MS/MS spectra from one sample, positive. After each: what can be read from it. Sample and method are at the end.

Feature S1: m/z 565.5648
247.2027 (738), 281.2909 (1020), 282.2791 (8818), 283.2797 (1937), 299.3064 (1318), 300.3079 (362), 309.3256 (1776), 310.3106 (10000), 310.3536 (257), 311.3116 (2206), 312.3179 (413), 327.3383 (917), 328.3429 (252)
Likely N-[2-(hexadecanoylamino)ethyl]octadecanamide, CCCCCCCCCCCCCCCCCC(=O)NCCNC(=O)CCCCCCCCCCCCCCC or a close isomer (C36H72N2O2, [M+H]+). Confidence 0.73. tR 570 s.
Possible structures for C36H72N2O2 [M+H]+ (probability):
N-[2-(hexadecanoylamino)ethyl]octadecanamide, CCCCCCCCCCCCCCCCCC(=O)NCCNC(=O)CCCCCCCCCCCCCCC, p=73%
not listed, p=27%

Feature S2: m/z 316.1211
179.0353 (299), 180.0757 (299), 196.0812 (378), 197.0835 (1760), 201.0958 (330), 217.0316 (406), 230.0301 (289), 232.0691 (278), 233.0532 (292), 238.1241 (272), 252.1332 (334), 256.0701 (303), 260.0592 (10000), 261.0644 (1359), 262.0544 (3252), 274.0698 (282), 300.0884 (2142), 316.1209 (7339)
Neutral losses: C4H8 to 260.0592. Likely Bumetrizole, Cc1cc(-n2nc3ccc(Cl)cc3n2)c(O)c(C(C)(C)C)c1 (C17H18ClN3O, [M+H]+). Likely class: Azoles. Confidence 0.85. tR 542 s.
Possible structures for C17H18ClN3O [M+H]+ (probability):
Bumetrizole, Cc1cc(-n2nc3ccc(Cl)cc3n2)c(O)c(C(C)(C)C)c1, p=85%
not listed, p=15%

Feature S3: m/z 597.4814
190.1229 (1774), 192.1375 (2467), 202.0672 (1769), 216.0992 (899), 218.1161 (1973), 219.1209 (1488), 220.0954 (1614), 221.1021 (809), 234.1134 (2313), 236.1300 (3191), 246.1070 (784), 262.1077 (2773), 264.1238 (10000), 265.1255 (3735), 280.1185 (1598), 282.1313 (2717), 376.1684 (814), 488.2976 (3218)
Ion formula probably C34H65N2O6+. Another ion of the same compound would help confirm this. Confidence 0.52. tR 584 s.

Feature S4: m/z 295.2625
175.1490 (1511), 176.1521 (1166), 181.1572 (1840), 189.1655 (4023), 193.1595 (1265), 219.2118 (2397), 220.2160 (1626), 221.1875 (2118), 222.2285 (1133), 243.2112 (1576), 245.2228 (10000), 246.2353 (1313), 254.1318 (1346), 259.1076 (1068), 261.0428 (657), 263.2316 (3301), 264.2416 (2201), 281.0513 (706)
Composition C19H35O2+; not identified further. A better scan would help confirm this. Much of the strong signal is not assigned to this ion. tR 545 s.

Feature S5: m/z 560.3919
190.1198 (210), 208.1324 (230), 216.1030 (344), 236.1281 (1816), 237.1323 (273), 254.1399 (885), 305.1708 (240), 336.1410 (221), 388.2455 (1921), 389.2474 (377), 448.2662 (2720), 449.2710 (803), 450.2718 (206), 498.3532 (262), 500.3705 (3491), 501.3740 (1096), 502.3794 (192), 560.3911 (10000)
Neutral losses: C2H4O2 to 500.3705. Fragments: 500.3705 C29H51NNaO4+, 448.2662 C23H39NNaO6+, 388.2455 C21H35NNaO4+, 236.1281 C13H18NO3+. Likely formula C31H55NO6 ([M+Na]+, ion C31H55NNaO6+). Confidence 0.82. tR 555 s.

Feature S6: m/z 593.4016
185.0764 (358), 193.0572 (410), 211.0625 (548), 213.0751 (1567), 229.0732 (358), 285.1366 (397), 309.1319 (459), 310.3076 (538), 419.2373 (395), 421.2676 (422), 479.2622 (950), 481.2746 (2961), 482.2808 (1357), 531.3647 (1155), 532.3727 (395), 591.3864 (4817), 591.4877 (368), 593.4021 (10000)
Likely formula C32H58O8 ([M+Na]+, ion C32H58NaO8+). tR 573 s.

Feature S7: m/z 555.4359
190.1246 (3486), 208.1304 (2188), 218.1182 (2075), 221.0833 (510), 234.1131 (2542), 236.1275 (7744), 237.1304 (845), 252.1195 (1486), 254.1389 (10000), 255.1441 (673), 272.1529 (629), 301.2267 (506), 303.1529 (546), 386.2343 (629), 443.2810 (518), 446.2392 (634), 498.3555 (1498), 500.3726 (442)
Likely formula C31H55NO6 ([M+NH4]+, ion C31H59N2O6+). Another ion of the same compound would help confirm this. Confidence 0.78. tR 553 s.

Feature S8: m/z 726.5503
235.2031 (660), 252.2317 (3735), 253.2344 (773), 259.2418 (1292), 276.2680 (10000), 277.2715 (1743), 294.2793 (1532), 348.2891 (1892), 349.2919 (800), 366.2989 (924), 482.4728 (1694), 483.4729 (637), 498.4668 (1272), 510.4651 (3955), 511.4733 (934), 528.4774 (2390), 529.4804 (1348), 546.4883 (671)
Fragments: 276.2680 C19H34N+, 252.2317 C16H30NO+. Probably HexCer 35:3;O3, C41H75NO9, as [M+H]+. Confidence 0.89. tR 569 s.

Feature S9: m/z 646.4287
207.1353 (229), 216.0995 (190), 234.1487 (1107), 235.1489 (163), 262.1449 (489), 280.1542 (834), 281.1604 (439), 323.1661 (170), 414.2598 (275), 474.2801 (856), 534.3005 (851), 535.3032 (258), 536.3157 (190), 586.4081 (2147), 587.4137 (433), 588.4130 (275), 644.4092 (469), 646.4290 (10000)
Neutral losses: C2H4O2 to 586.4081. Ion formula probably C35H61NNaO8+. A better scan would help confirm this. Confidence 0.76. tR 547 s.

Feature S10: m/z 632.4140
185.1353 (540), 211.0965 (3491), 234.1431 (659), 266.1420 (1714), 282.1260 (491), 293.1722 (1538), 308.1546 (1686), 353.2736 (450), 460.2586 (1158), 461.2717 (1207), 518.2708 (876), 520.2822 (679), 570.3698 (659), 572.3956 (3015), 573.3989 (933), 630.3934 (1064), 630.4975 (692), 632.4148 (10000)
Ion formula probably C36H58NO8+. A better scan would help confirm this. tR 540 s.

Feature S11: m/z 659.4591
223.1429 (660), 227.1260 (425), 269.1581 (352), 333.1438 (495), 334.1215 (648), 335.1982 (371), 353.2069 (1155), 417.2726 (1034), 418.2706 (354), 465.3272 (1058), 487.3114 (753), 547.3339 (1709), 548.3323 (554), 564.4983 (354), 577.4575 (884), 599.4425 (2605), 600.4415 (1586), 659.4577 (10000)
Likely formula C36H64N2O7 ([M+Na]+, ion C36H64N2NaO7+). A better scan would help confirm this. Confidence 0.83. tR 568 s.

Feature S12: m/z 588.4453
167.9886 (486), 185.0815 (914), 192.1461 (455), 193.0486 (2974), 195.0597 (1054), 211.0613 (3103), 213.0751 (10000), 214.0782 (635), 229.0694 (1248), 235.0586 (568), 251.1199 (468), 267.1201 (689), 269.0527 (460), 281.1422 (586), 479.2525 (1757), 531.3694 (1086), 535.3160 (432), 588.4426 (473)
Ion formula probably C32H62NO8+. Another ion of the same compound would help confirm this. Confidence 0.73. tR 575 s.

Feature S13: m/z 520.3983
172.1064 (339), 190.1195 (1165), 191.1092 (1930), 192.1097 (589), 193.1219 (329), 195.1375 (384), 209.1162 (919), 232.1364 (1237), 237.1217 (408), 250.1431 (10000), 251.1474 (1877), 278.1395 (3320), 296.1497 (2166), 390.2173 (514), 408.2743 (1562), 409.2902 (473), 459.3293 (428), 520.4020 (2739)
Ion formula probably C31H54NO5+. A better scan would help confirm this. Confidence 0.75. tR 575 s.

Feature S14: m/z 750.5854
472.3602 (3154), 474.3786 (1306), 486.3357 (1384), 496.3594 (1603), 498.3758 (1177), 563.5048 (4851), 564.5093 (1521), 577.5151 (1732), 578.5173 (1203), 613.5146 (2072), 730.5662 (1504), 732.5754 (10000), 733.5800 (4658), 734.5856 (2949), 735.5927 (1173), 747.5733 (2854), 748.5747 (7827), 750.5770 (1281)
Neutral losses: H2O to 732.5754. Ion formula probably C42H81NNaO8+. Confidence 0.57. tR 565 s.

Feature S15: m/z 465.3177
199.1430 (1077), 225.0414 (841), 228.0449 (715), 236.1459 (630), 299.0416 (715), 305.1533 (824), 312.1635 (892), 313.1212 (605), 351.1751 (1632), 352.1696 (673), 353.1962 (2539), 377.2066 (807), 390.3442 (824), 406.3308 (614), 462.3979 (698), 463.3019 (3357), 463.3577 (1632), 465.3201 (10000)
Ion formula probably C25H46NaO6+. A better scan would help confirm this. tR 542 s.

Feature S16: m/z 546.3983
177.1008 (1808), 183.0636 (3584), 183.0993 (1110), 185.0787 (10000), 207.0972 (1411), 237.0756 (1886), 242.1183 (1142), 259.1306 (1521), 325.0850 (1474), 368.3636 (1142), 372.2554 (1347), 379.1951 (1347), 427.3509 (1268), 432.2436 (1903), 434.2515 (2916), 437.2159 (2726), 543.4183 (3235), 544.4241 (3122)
Ion formula probably C29H56NO8+. Another ion of the same compound would help confirm this. Much of the strong signal is not assigned to this ion. tR 540 s.

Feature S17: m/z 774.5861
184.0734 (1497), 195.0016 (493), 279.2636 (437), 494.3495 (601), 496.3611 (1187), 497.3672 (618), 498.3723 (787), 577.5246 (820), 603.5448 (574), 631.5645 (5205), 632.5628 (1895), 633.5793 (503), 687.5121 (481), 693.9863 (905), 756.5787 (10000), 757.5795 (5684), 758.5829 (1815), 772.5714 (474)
Ion formula probably C44H81NNaO8+. Another ion of the same compound would help confirm this. Confidence 0.64. tR 539 s.

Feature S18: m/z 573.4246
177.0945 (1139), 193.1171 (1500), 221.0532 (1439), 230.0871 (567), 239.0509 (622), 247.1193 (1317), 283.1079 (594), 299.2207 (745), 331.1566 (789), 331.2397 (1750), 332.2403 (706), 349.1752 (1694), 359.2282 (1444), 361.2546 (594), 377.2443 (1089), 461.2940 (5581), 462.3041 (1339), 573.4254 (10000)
Ion formula probably C32H58N2NaO5+. Another ion of the same compound would help confirm this. tR 564 s.

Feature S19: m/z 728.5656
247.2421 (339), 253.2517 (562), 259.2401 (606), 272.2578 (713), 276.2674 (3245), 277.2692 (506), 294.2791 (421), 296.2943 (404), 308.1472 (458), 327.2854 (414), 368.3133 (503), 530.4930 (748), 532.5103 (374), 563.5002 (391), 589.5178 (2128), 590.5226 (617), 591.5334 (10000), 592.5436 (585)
Ion formula probably C41H78NO9+. Likely class: Sphingolipids. Confidence 0.79. tR 582 s.

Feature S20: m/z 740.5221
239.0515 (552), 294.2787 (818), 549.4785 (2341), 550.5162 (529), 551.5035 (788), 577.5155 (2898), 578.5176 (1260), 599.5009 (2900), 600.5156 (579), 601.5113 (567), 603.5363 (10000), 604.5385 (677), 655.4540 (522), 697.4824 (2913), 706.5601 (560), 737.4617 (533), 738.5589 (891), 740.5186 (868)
Neutral losses: C2H8NO4P to 599.5009. Main product ions: 697.4824 C39H70O8P+, 603.5363 C39H71O4+, 599.5009 C39H67O4+, 551.5035 C35H67O4+, 550.5162 C35H68NO3+, 294.2787 C19H36NO+. Ion formula probably C41H75NO8P+. Likely class: Glycerophospholipids. Confidence 0.74. tR 540 s.

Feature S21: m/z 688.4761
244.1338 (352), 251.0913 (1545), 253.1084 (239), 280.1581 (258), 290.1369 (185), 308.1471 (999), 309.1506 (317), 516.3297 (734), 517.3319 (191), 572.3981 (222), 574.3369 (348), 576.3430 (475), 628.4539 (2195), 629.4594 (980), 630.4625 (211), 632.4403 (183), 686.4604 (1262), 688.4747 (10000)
Neutral losses: C2H4O2 to 628.4539. Ion formula probably C38H67NNaO8+. A better scan would help confirm this. Confidence 0.77. tR 581 s.

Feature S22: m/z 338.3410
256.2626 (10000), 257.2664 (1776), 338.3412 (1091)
Likely N-cyclohexylhexadecanamide, CCCCCCCCCCCCCCCC(=O)NC1CCCCC1 or a close isomer (C22H43NO, [M+H]+). Confidence 0.74. tR 546 s.
Possible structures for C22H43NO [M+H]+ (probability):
N-cyclohexylhexadecanamide, CCCCCCCCCCCCCCCC(=O)NC1CCCCC1, p=74%
not listed, p=26%

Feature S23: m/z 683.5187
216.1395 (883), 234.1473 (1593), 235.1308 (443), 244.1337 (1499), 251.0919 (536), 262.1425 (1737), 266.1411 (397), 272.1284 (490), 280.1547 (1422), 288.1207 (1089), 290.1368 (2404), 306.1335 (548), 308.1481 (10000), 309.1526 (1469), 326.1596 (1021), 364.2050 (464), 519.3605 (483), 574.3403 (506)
Ion formula probably C38H71N2O8+. Confidence 0.58. tR 583 s.

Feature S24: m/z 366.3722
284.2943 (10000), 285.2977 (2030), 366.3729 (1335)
Tentatively N-cyclohexyloctadecanamide, CCCCCCCCCCCCCCCCCC(=O)NC1CCCCC1 or a related isomer (C24H47NO, [M+H]+). Confidence 0.66. tR 579 s.
Possible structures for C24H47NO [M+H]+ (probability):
N-cyclohexyloctadecanamide, CCCCCCCCCCCCCCCCCC(=O)NC1CCCCC1, p=66%
not listed, p=34%

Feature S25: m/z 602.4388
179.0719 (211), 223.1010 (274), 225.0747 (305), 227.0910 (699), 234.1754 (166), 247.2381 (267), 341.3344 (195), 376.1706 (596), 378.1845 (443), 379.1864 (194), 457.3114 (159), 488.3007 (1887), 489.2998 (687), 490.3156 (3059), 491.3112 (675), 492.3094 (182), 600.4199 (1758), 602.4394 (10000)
Ion formula probably C34H61NNaO6+. A better scan would help confirm this. tR 584 s.

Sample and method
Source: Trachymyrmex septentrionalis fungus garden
Acquired on: maXis
Method: C18 reversed phase, ESI, maXis Q-TOF
Material: fungus garden
Extract: dichloromethane/methanol
Study: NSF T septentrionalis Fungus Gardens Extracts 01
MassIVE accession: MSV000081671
